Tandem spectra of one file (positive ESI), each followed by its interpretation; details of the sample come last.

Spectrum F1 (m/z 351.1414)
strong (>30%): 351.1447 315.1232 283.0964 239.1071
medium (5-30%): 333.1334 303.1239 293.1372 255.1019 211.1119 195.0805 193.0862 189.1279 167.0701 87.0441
Reads as calcium adduct ion (CaC12H27N2O7+). Retention 134 s.

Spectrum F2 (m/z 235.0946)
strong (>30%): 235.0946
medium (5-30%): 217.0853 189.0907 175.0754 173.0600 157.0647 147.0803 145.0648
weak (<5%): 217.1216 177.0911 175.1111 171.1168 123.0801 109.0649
Precursor loses H2O to 217.0853. Small ions: 123.0801 C8H11O+, 109.0649 C7H9O+. Retention 137 s.

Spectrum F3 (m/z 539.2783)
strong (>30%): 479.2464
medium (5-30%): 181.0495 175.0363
Formula candidates: C21H44N2NaO12+ (88% of fragment height). Retention 146 s.

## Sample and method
Organism: Homo sapiens
Acquired on: Q Exactive
Study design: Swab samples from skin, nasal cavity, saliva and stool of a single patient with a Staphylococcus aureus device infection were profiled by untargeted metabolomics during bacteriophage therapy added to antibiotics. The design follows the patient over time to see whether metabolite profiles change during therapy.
Sample: time: day 34; clinical group: Staphylococcus aureus device infection; method: C18 reverse phase, positive ESI, Q Exactive; material: skin swab; extract: ethanol-water (1:1); treatment: bacteriophage therapy with antibiotics
Study: Bacteriophage
Tags: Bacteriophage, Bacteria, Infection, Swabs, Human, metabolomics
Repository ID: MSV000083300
